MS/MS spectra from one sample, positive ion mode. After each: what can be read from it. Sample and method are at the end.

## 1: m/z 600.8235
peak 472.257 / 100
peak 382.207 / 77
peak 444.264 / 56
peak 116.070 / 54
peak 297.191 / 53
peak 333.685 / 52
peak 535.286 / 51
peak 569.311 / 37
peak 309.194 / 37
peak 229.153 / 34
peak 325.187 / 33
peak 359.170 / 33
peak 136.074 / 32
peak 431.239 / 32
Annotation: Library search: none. No confident formula. Fragments with one fitting formula: 116.070 C5H10NO2+. RT 3.9 min.

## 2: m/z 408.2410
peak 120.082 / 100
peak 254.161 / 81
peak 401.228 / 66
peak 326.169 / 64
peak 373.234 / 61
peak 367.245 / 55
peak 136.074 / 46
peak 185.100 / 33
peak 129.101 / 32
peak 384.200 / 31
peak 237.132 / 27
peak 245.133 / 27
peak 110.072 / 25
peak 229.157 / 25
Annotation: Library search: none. No confident formula. RT 3.9 min.

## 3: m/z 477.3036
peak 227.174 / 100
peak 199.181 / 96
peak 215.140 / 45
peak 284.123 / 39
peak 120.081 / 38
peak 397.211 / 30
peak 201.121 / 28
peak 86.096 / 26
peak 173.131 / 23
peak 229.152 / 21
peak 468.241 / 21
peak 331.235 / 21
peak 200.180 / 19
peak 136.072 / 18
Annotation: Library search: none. No confident formula. Fragments with one fitting formula: 120.081 C8H10N+, 86.096 C5H12N+. RT 3.9 min.

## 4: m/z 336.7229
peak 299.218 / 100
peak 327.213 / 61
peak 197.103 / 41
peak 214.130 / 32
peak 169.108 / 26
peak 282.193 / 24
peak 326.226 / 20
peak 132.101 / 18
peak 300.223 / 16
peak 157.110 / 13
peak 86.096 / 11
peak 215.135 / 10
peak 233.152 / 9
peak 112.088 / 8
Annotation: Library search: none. No confident formula. Fragments with one fitting formula: 132.101 C6H14NO2+, 86.096 C5H12N+. RT 3.9 min.

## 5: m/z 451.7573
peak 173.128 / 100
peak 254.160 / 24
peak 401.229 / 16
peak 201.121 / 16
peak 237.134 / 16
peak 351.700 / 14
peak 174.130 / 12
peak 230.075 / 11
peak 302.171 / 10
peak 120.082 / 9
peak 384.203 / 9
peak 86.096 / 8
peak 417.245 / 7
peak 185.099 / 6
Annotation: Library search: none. No confident formula. Fragments with one fitting formula: 173.128 C8H17N2O2+, 86.096 C5H12N+. RT 3.9 min.

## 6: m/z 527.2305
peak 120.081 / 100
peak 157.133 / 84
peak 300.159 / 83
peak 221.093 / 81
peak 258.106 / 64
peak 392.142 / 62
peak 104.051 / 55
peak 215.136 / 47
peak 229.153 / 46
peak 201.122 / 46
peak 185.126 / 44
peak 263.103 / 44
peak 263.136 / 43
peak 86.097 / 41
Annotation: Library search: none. No confident formula. Fragments with one fitting formula: 157.133 C8H17N2O+. RT 3.9 min.

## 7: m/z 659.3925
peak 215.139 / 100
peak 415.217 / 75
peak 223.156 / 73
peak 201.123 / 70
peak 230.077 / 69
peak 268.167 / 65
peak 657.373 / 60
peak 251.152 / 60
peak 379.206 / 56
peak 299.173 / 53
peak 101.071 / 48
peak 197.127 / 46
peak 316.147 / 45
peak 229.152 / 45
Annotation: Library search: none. No confident formula. Fragments with one fitting formula: 101.071 C4H9N2O+. RT 3.9 min.

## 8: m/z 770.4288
peak 501.179 / 100 (C18H27N7O10+•)
peak 388.097 / 94
peak 326.172 / 91 (C16H20N7O+)
peak 227.101 / 86 (C10H15N2O4+)
peak 572.218 / 84 (C23H34N5O12+)
peak 542.317 / 83
peak 425.243 / 42 (C25H33N2O4+)
peak 473.185 / 42
peak 554.278 / 33 (C20H40N7O11+)
peak 231.059 / 27 (C6H9N5O5+•)
peak 273.069 / 25
peak 229.119 / 24 (C11H13N6+)
peak 455.211 / 23
peak 229.155 / 22 (C11H21N2O3+)
Annotation: Likely formula C35H59N7O12 ([M+H]+, ion C35H60N7O12+). Confidence 0.85. RT 3.9 min.

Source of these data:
Organism or sample type: Homo sapiens
Mass spectrometer: maXis
This injection: material: sputum; clinical group: cystic fibrosis; extract: ethyl acetate and methanol; method: Bruker maXis Impact II, C18 reversed-phase LC-MS/MS
Dataset: Longitudinal CF Sputum Samples
Accession: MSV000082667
